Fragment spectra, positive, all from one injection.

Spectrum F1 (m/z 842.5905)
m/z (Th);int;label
86.0971;138;C5H12N+
125.0001;54;C2H6O4P+
167.9799;44;
184.0735;999;
185.0772;82;
826.5900;101;
-> A weak lead: PC 38:4;O2, C46H84NO10P, [M+H]+. Confidence 0.66. Retention time: 16.2 min.

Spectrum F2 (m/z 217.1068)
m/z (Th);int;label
83.0499;99;C5H7O+
89.0604;188;C4H9O2+
101.0605;138;C5H9O2+
111.0445;545;C6H7O2+
129.0551;128;C6H9O3+ (C4H8O2 lost)
155.0703;769;C8H11O3+ (C2H6O2 lost)
173.0810;999;C8H13O4+ (C2H4O lost)
199.0968;39;
217.1073;767;C10H17O5+ precursor
-> [M+H]+ of C10H16O5; best candidate, uncertain: Lactone G (AA-DEG), O=C1CCCCC(=O)OCCOCCO1. Confidence 0.62. Retention time: 16.2 min.
Chance of each structure for C10H16O5 [M+H]+: 62% Lactone G (AA-DEG), O=C1CCCCC(=O)OCCOCCO1 | 38% other

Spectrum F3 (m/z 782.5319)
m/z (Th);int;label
57.0708;117;C4H9+
71.0562;166;
71.0864;107;C5H11+
86.0970;132;C5H12N+
91.0548;101;C7H7+
95.0863;94;C7H11+
184.0734;999;
641.5120;167;
682.4392;97;
782.5419;656;C43H77NO9P+ precursor
-> Tentative composition C43H77NO9P+. Class: Glycerophospholipids. Confidence 0.75. Retention time: 16.2 min.

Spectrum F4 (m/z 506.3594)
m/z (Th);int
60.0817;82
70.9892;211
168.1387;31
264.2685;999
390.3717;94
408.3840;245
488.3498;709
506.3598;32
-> Ion formula C26H53NO6P+; adduct and structure open. Retention time: 16.2 min.

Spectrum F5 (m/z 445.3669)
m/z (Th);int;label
57.0709;67;C4H9+
69.0707;83;C5H9+
71.0864;102;C5H11+
81.0708;148;C6H9+
83.0864;173;C6H11+
139.0752;437;C8H11O2+
151.0755;73;C9H11O2+
289.2889;92;C21H37+
307.3013;101;C21H39O+
445.3674;999;C29H49O3+ precursor
-> Tentative composition C29H49O3+. Confidence 0.79. Retention time: 16.3 min.
Chance of each structure for C29H48O3 [M+H]+: 16% CC(=O)OC1CCC2(C)C(CCC3C4CCC(C(C)CCCC(C)C)C4(C)CC(=O)C32)C1 | 13% CC(=O)OC1CC2(C)C(CCC3C2CCC2(C)C(C(C)CCCC(C)C)CCC32)CC1=O | 7% CC(=O)OCC12CC(=O)CCC1CCC1C3CCC(C(C)CCCC(C)C)C3(C)CCC12 | 5% CC(=O)OC1CCC2(C)C(C1)C(=O)CC1C2CCC2(C)C(C(C)CCCC(C)C)CCC12 | 59% other

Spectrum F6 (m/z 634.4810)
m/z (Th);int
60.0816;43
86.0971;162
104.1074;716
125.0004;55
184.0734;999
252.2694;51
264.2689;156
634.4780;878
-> Formula candidates: C34H69NO7P+ 0.81. The first would be C34H68NO7P as [M+H]+. Under C34H69NO7P+: fragments: 264.2689 C18H34N+, 252.2694 C17H34N+, 125.0004 C2H6O4P+, 104.1074 C5H14NO+, 86.0971 C5H12N+, 60.0816 C3H10N+. Retention time: 16.3 min.

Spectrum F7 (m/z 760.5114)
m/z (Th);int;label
67.0550;211;C5H7+
81.0707;211;C6H9+
95.0862;219;C7H11+
119.0860;190;C9H11+
184.0733;999;
562.3500;163;
601.4844;362;C38H65O5+
619.4713;177;C34H68O7P+
726.5124;251;
760.5042;149;
-> C40H75NO10P+; most likely C40H74NO10P as [M+H]+. No structure assigned. Class: Glycerophospholipids. Confidence 0.75. Retention time: 16.3 min.

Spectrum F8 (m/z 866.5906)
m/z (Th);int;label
86.0970;134;C5H12N+
125.0000;75;C2H6O4P+
184.0733;999;
218.0189;65;
848.5781;72;
866.5862;312;C48H85NO10P+ precursor
-> A weak lead: PC 40:6;O2, C48H84NO10P, [M+H]+. Confidence 0.68. Retention time: 16.4 min.

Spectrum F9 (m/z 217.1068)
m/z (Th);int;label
83.0501;34;
89.0605;127;C4H9O2+
101.0604;62;C5H9O2+
111.0444;543;C6H7O2+
129.0549;148;C6H9O3+ (C4H8O2 lost)
155.0703;804;C8H11O3+ (C2H6O2 lost)
173.0809;999;C8H13O4+ (C2H4O lost)
199.0970;116;C10H15O4+ (H2O lost)
217.1070;809;C10H17O5+ precursor
-> Ion formula C10H17O5+; adduct and structure open. A better scan would help confirm this. Confidence 0.97. Retention time: 16.4 min.

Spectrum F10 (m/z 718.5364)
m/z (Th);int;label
57.0708;206;C4H9+
71.0863;205;C5H11+
81.0706;110;C6H9+
85.1018;134;C6H13+
95.0860;221;C7H11+
109.1015;129;C8H13+
285.2424;975;C17H33O3+
313.2736;999;
523.4724;663;C33H63O4+
541.4832;260;C33H65O5+
-> Tentative composition C39H77NO8P+. Class: Glycerophospholipids. Confidence 0.82. Retention time: 16.4 min.

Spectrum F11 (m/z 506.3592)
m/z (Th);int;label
93.0707;35;
168.1381;66;C10H18NO+
264.2686;999;C18H34N+
264.2968;39;
390.3731;98;
408.3847;259;C26H50NO2+ (H3PO4 lost)
488.3496;695;
506.3580;72;C26H53NO6P+ precursor
-> Likely the lipid CerP 26:1;O2 (C26H52NO6P, [M+H]+). Confidence 0.80. Retention time: 16.4 min.

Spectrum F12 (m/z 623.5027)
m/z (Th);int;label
57.0707;139;C4H9+
67.0550;116;C5H7+
71.0863;114;C5H11+
79.0549;100;C6H7+
81.0705;118;C6H9+
85.1017;74;C6H13+
91.0547;130;C7H7+
93.0704;92;C7H9+
95.0860;130;C7H11+
623.5034;999;C41H67O4+ precursor
-> Tentative composition C41H67O4+. Retention time: 16.4 min.

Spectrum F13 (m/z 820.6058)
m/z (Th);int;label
86.0970;105;C5H12N+
91.0582;32;
125.0001;38;
184.0734;999;
820.6078;313;C44H87NO10P+ precursor
-> Tentative composition C44H87NO10P+. This ion alone may not settle the call. Confidence 0.80. Retention time: 16.5 min.

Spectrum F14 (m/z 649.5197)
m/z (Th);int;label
67.0550;168;C5H7+
69.0706;130;C5H9+
79.0549;136;C6H7+
81.0705;150;C6H9+
83.0861;93;C6H11+
91.0547;147;C7H7+
93.0704;134;C7H9+
95.0860;156;C7H11+
105.0702;76;C8H9+
649.5188;999;C43H69O4+ precursor
-> C43H69O4+; most likely C43H70O5 as [M+H-H2O]+. No structure assigned. Class: Glycerolipids. Confidence 0.88. Retention time: 16.5 min.

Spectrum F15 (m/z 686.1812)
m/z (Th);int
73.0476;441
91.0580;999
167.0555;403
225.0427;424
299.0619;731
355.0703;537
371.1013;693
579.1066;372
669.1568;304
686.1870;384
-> Precursor loses NH3 to 669.1568. Retention time: 16.5 min.

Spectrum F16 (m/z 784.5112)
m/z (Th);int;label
67.0551;194;C5H7+
79.0550;165;C6H7+
81.0707;204;C6H9+
86.0971;134;C5H12N+
93.0707;189;C7H9+
95.0863;199;C7H11+
105.0706;82;C8H9+
184.0734;999;
601.5110;390;
645.4881;209;C36H70O7P+
-> C42H75NO10P+; most likely C42H74NO10P as [M+H]+. No structure assigned. Class: Glycerophospholipids. Confidence 0.77. Retention time: 16.5 min.

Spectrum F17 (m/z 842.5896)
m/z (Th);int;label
81.0706;38;
86.0971;166;C5H12N+
125.0008;35;
184.0735;999;
185.0776;106;
195.0037;135;
339.2903;87;C21H39O3+
363.2895;46;C23H39O3+
723.8185;36;
826.5809;95;
-> A weak lead: PC 38:4;O2, C46H84NO10P, [M+H]+. Confidence 0.65. Retention time: 16.5 min.

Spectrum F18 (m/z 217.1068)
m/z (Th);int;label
71.0358;419;
83.0500;58;C5H7O+
89.0606;133;C4H9O2+
101.0604;108;C5H9O2+
111.0444;518;C6H7O2+
129.0547;244;C6H9O3+ (C4H8O2 lost)
155.0701;853;C8H11O3+ (C2H6O2 lost)
173.0808;963;C8H13O4+ (C2H4O lost)
199.0974;136;C10H15O4+ (H2O lost)
217.1071;999;C10H17O5+ precursor
-> [M+H]+ of C10H16O5; best candidate, uncertain: Lactone G (AA-DEG), O=C1CCCCC(=O)OCCOCCO1. Confidence 0.60. Retention time: 16.6 min.
Chance of each structure for C10H16O5 [M+H]+: 60% Lactone G (AA-DEG), O=C1CCCCC(=O)OCCOCCO1 | 40% other

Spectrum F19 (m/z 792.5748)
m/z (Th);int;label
67.0550;70;C5H7+
69.0707;56;C5H9+
81.0706;81;C6H9+
86.0971;120;C5H12N+
95.0860;67;C7H11+
121.1013;50;C9H13+
184.0734;999;
310.3101;82;
575.5032;219;
792.5647;538;
-> A weak lead: PS 36:0, C42H82NO10P, [M+H]+. A better scan would help confirm this. Confidence 0.57. Retention time: 16.6 min.

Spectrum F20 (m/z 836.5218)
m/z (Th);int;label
67.0551;293;C5H7+
79.0549;365;C6H7+
81.0705;241;C6H9+
91.0546;448;C7H7+
93.0704;327;C7H9+
105.0703;248;C8H9+
131.0856;240;C10H11+
651.5262;263;C42H69NO4+•
695.5036;789;
836.5233;999;C49H75NO8P+ precursor
-> Ion formula C49H75NO8P+; adduct and structure open. Class: Glycerophospholipids. Confidence 1.00. Retention time: 16.6 min.

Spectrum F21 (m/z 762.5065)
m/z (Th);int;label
67.0550;359;C5H7+
69.0707;268;C5H9+
79.0549;242;C6H7+
81.0705;383;C6H9+
83.0861;206;C6H11+
91.0545;211;C7H7+
93.0704;247;C7H9+
95.0860;341;C7H11+
575.5037;360;C37H67O4+
623.4951;999;
-> Tentative composition C43H73NO8P+. Confidence 0.81. Retention time: 16.7 min.

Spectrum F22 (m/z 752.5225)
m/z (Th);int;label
57.0708;160;C4H9+
67.0551;119;C5H7+
71.0863;135;C5H11+
81.0706;138;C6H9+
91.0548;128;C7H7+
95.0861;150;C7H11+
169.0262;155;C4H10O5P+
184.0734;314;
623.5037;999;
752.5189;188;C42H75NO8P+ precursor
-> Tentative composition C42H75NO8P+. Class: Glycerophospholipids. Confidence 0.88. Retention time: 16.7 min.

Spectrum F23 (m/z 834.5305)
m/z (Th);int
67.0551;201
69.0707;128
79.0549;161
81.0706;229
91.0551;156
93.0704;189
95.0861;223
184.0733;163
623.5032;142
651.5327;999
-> Small ions: 95.0861 C7H11+, 93.0704 C7H9+, 91.0551 C7H7+, 81.0706 C6H9+, 79.0549 C6H7+, 69.0707 C5H9+, 67.0551 C5H7+. Commonly read as 91.0551 (benzyl or tropylium), though other structures fit. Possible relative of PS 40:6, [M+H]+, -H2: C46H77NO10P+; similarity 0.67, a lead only. Retention time: 16.7 min.

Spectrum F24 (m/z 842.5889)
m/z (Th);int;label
86.0970;144;C5H12N+
87.1006;31;
124.9997;72;C2H6O4P+
184.0733;999;
185.0768;177;
186.0776;75;
222.0891;30;
826.5886;76;
-> A weak lead: PC 38:4;O2, C46H84NO10P, [M+H]+. Confidence 0.67. Retention time: 16.7 min.

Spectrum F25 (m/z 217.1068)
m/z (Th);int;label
71.0243;53;
71.0276;416;
89.0605;115;C4H9O2+
101.0603;120;C5H9O2+
111.0443;580;C6H7O2+
129.0550;171;C6H9O3+ (C4H8O2 lost)
155.0703;858;C8H11O3+ (C2H6O2 lost)
173.0809;999;C8H13O4+ (C2H4O lost)
199.0966;60;C10H15O4+ (H2O lost)
217.1069;946;C10H17O5+ precursor
-> [M+H]+ of C10H16O5; best candidate, uncertain: Lactone G (AA-DEG), O=C1CCCCC(=O)OCCOCCO1. Confidence 0.60. Retention time: 16.7 min.
Chance of each structure for C10H16O5 [M+H]+: 60% Lactone G (AA-DEG), O=C1CCCCC(=O)OCCOCCO1 | 40% other

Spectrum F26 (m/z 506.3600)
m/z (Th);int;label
121.1017;31;
168.1386;68;C10H18NO+
264.2685;999;C18H34N+
390.3725;69;
408.3841;256;C26H50NO2+ (H3PO4 lost)
488.3494;767;
506.3563;58;
-> Likely the lipid CerP 26:1;O2 (C26H52NO6P, [M+H]+). Confidence 0.81. Retention time: 16.8 min.

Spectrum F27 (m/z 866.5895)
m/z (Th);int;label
60.0817;30;
70.9899;40;
86.0970;164;C5H12N+
124.9999;64;C2H6O4P+
184.0734;999;
589.5198;34;
848.5800;66;C48H83NO9P+ (H2O lost)
866.5914;296;C48H85NO10P+ precursor
-> A weak lead: PC 40:6;O2, C48H84NO10P, [M+H]+. Confidence 0.68. Retention time: 16.9 min.

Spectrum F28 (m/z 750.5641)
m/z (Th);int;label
86.0970;115;C5H12N+
125.0000;48;C2H6O4P+
184.0734;999;
750.5654;346;C40H81NO9P+ precursor
-> Ion formula C40H81NO9P+; adduct and structure open. Class: Glycerophospholipids. Confidence 1.00. Retention time: 16.9 min.

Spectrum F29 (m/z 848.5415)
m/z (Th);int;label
86.0970;130;C5H12N+
91.0582;56;
95.0860;37;
125.0003;56;C2H6O4P+
184.0734;999;
299.0636;46;
355.0703;42;
371.1005;63;
665.5430;129;
806.5646;59;
-> A weak lead: PS 41:7, C47H78NO10P, [M+H]+. Confidence 0.58. Retention time: 16.9 min.

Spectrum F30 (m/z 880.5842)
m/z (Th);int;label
86.0970;171;C5H12N+
125.0000;83;C2H6O4P+
184.0734;999;
880.5851;394;C52H83NO8P+ precursor
-> Tentative composition C52H83NO8P+. Confidence 0.74. Retention time: 16.9 min.

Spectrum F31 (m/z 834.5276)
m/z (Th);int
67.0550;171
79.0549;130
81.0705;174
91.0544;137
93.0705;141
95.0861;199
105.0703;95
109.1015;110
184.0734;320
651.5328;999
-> Small ions: 109.1015 C8H13+, 105.0703 C8H9+, 95.0861 C7H11+, 93.0705 C7H9+, 91.0544 C7H7+, 81.0705 C6H9+, 79.0549 C6H7+, 67.0550 C5H7+. Retention time: 16.9 min.

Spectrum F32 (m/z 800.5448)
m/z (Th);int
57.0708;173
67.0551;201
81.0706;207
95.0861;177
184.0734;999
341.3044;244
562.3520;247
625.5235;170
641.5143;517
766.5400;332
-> Small ions: 95.0861 C7H11+, 81.0706 C6H9+, 67.0551 C5H7+. Retention time: 16.9 min.

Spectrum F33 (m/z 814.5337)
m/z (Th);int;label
67.0551;137;C5H7+
81.0705;151;C6H9+
86.0971;202;C5H12N+
95.0861;175;C7H11+
104.1074;250;C5H14NO+
184.0735;999;
601.5123;185;
625.5193;209;
673.5172;225;
814.5363;418;C45H78NNaO8P+ precursor
-> Tentative composition C45H78NNaO8P+. This ion alone may not settle the call. Confidence 0.51. Retention time: 16.9 min.

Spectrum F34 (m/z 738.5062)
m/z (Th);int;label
67.0550;224;C5H7+
69.0707;161;C5H9+
81.0705;267;C6H9+
91.0548;170;C7H7+
93.0704;163;C7H9+
95.0861;240;C7H11+
121.1014;204;C9H13+
184.0734;359;
597.4876;999;
738.5083;915;C41H73NO8P+ precursor
-> Ion formula C41H73NO8P+; adduct and structure open. Class: Glycerophospholipids. Confidence 1.00. Retention time: 17.0 min.

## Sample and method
Organism: Mus musculus
Instrument: Q Exactive
Study design: LC-MS/MS data from mouse whole brain lipid extracts and lipid standard mixes were acquired to support FDR-controlled metabolite annotation for imaging mass spectrometry. The runs differ mainly in collision energy and sample type (brain extract vs standard mix).
Material: whole brain
Extract: chloroform lipid extract, 3x diluted
Method: reverse phase LC, Q Exactive, positive mode
Genotype: wild type
Data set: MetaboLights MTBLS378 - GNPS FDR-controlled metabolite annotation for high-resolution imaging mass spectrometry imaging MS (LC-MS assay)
Keywords: GNPS Metabolomics MetaboLights
